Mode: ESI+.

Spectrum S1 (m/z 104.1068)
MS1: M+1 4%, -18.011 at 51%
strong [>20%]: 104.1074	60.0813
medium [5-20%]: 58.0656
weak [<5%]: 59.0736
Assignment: Tentatively Choline, C[N+](C)(C)CCO or a related isomer (C5H14NO, [M]+). Likely class: Organonitrogen compounds. Confidence 0.62. RT = 454 s Energy setting: 53.
Assigned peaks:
104.1074 = precursor
60.0813 = C3H10N+ (loss of C2H4O)
58.0656 = C3H8N+ (loss of C2H6O)
Candidates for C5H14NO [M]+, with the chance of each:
Choline, C[N+](C)(C)CCO 0.47
none of these 0.53

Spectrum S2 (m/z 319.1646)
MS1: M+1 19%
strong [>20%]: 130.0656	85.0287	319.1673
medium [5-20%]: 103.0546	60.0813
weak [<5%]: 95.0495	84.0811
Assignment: Tentatively C[N+](C)(C)CC(CC(=O)[O-])OC(=O)Cc1c[nH]c2ccccc12 (C17H22N2O4, [M+H]+). Confidence 0.60. RT = 455 s Energy setting: 53.
Assigned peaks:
319.1673 = precursor
130.0656 = C9H8N+
103.0546 = C8H7+
95.0495 = C6H7O+
85.0287 = C4H5O2+
84.0811 = C5H10N+
60.0813 = C3H10N+
Candidates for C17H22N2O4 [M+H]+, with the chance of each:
C[N+](C)(C)CC(CC(=O)[O-])OC(=O)Cc1c[nH]c2ccccc12 0.60
C[N+](C)(C)CC(CC(=O)[O-])OC(=O)Cn1ccc2ccccc21 (in silico) 0.04
none of these 0.36

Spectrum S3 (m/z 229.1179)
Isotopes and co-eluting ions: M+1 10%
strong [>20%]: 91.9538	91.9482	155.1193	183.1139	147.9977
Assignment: Ion formula C10H17N2O4+; adduct and structure open. A better scan would help confirm this. Some main peaks are unassigned, so the spectrum may be mixed. RT = 455 s Energy setting: 53.

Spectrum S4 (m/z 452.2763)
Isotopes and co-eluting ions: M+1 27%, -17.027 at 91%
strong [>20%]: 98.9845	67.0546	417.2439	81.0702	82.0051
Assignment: A weak lead: PE O-16:1, C21H42NO7P, [M+H]+. Confidence 0.53. RT = 455 s Energy setting: 53.
Assigned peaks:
98.9845 = H4O4P+
81.0702 = C6H9+
67.0546 = C5H7+

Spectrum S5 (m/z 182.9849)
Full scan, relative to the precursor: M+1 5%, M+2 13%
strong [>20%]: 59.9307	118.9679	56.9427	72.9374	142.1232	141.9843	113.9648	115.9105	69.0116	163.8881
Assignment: Likely inorganic or metal-containing ion. Confidence 0.80. RT = 458 s Energy setting: 53.

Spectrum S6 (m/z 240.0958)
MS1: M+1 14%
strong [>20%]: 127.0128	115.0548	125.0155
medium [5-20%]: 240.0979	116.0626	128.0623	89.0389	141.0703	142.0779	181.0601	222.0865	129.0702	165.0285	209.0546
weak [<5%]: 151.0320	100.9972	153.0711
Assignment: Ion formula C13H17ClNO+; adduct and structure open. The selected precursor is its M+2 isotope peak. RT = 458 s Energy setting: 53.

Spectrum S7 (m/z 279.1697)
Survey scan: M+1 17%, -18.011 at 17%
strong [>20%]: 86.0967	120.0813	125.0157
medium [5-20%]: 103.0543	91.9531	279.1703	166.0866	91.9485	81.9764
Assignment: Tentatively H-Leu-Phe-OH, CC(C)CC(N)C(=O)NC(Cc1ccccc1)C(=O)O or a related isomer (C15H22N2O3, [M+H]+). Likely class: Carboxylic acids and derivatives. Confidence 0.50. RT = 458 s Energy setting: 53.
Assigned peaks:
279.1703 = precursor
166.0866 = C9H12NO2+
120.0813 = C8H10N+
103.0543 = C8H7+
86.0967 = C5H12N+
Candidates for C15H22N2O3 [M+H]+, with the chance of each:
H-Leu-Phe-OH, CC(C)CC(N)C(=O)NC(Cc1ccccc1)C(=O)O 0.50
H-Ile-Phe, CCC(C)C(N)C(=O)NC(Cc1ccccc1)C(=O)O 0.06
none of these 0.44

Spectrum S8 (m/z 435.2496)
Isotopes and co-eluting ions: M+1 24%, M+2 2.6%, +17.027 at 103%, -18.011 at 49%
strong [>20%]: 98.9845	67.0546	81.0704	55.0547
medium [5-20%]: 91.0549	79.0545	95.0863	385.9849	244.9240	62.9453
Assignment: Tentative composition C21H40O7P+. This ion alone may not settle the call. Confidence 0.75. RT = 458 s Energy setting: 53.
Assigned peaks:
98.9845 = H4O4P+
95.0863 = C7H11+
91.0549 = C7H7+
81.0704 = C6H9+
79.0545 = C6H7+
67.0546 = C5H7+
55.0547 = C4H7+

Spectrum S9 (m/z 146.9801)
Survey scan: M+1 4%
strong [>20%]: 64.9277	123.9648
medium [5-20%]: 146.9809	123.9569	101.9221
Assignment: Likely inorganic or metal-containing ion. Confidence 0.65. RT = 459 s Energy setting: 53.

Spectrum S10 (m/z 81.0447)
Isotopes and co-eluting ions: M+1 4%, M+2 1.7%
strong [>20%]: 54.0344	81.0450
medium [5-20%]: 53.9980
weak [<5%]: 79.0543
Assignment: C4H5N2+; most likely C4H4N2 as [M+H]+. No structure assigned. A better scan would help confirm this. Confidence 0.79. RT = 461 s Energy setting: 53.
Assigned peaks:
81.0450 = precursor
54.0344 = C3H4N+ (loss of HCN)
Candidates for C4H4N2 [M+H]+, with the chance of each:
Pyrimidine, c1cncnc1 0.33
Pyrazine, c1cnccn1 0.19
Pyridazine, c1ccnnc1 0.07
none of these 0.41

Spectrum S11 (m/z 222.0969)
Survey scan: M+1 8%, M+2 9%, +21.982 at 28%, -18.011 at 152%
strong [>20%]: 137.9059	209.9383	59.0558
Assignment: Tentative composition C8H16NO6+. A better scan would help confirm this. Some main peaks are unassigned, so the spectrum may be mixed. RT = 462 s Energy setting: 53.

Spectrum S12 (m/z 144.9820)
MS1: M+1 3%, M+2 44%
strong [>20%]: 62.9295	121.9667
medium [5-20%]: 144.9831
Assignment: Likely inorganic or metal-containing ion. Confidence 0.65. RT = 462 s Energy setting: 53.

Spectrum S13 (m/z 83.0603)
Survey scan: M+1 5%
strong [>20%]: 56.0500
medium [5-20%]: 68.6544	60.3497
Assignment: C4H7N2+; most likely C4H6N2 as [M+H]+. No structure assigned. A better scan would help confirm this. Confidence 0.90. RT = 464 s Energy setting: 53.
Assigned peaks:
56.0500 = C3H6N+ (loss of HCN)
Candidates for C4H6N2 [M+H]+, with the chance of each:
Fomepizole, Cc1cn[nH]c1 0.34
4-methylimidazole, Cc1cnc[nH]1 0.06
none of these 0.60

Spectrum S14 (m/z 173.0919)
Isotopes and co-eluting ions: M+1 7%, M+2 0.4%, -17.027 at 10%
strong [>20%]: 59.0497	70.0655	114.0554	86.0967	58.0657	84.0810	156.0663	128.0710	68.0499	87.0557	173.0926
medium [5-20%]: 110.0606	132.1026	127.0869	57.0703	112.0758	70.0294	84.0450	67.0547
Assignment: Tentatively prop-2-enyl (2S)-2,4-diamino-4-oxobutanoate, C=CCOC(=O)C(N)CC(N)=O (C7H12N2O3, [M+H]+). Confidence 0.54. RT = 464 s Energy setting: 53.
Assigned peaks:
173.0926 = precursor
156.0663 = C7H10NO3+ (loss of NH3)
128.0710 = C6H10NO2+ (loss of CH3NO)
127.0869 = C6H11N2O+ (loss of CH2O2)
114.0554 = C5H8NO2+ (loss of C2H5NO)
112.0758 = C6H10NO+ (loss of CH3NO2)
110.0606 = C6H8NO+ (loss of CH5NO2)
87.0557 = C3H7N2O+ (loss of C4H6O2)
86.0967 = C5H12N+ (loss of C2HNO3)
84.0810 = C5H10N+ (loss of C2H3NO3)
84.0450 = C4H6NO+ (loss of C3H7NO2)
70.0655 = C4H8N+
70.0294 = C3H4NO+
68.0499 = C4H6N+
67.0547 = C5H7+
59.0497 = C3H7O+
58.0657 = C3H8N+
57.0703 = C4H9+
Candidates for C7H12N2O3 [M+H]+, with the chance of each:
prop-2-enyl (2S)-2,4-diamino-4-oxobutanoate, C=CCOC(=O)C(N)CC(N)=O 0.54
4-amino-4-oxo-2-(prop-2-enylamino)butanoic acid, C=CCNC(CC(N)=O)C(=O)O 0.04
none of these 0.42

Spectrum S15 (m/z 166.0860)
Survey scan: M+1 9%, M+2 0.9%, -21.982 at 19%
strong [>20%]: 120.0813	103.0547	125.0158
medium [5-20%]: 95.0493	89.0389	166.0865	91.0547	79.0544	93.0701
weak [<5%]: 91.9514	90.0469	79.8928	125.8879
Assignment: [M+H]+ of C9H11NO2; probably Phenylalanine, NC(Cc1ccccc1)C(=O)O or a near isomer. Confidence 0.72. RT = 465 s Energy setting: 53.
Assigned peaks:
166.0865 = precursor
120.0813 = C8H10N+ (loss of CH2O2)
103.0547 = C8H7+ (loss of CH5NO2)
95.0493 = C6H7O+ (loss of C3H5NO)
93.0701 = C7H9+ (loss of C2H3NO2)
91.0547 = C7H7+ (loss of C2H5NO2)
89.0389 = C7H5+ (loss of C2H7NO2)
79.0544 = C6H7+ (loss of C3H5NO2)
Candidates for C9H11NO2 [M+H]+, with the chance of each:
Phenylalanine, NC(Cc1ccccc1)C(=O)O 0.46
none of these 0.54

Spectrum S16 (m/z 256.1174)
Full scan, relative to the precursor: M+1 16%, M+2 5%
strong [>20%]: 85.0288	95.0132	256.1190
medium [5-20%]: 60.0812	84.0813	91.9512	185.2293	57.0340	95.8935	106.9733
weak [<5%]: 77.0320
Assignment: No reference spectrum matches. Formula candidates: C12H18NO5+ 0.82. If C12H18NO5+: fragment formulas: 95.0132 C5H3O2+, 85.0288 C4H5O2+, 84.0813 C5H10N+, 60.0812 C3H10N+, 57.0340 C3H5O+. RT = 465 s Energy setting: 53.

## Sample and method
Organism: Rattus norvegicus
MS platform: Thermo Q Exactive Orbitrap
Preparation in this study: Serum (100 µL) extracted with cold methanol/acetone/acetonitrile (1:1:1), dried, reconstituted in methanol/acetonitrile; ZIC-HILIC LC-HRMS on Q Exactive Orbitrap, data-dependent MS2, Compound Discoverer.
Sample metadata: material: serum; health: control (group housed); time: 3 weeks treatment; treatment: vehicle (saline); group: Control
Data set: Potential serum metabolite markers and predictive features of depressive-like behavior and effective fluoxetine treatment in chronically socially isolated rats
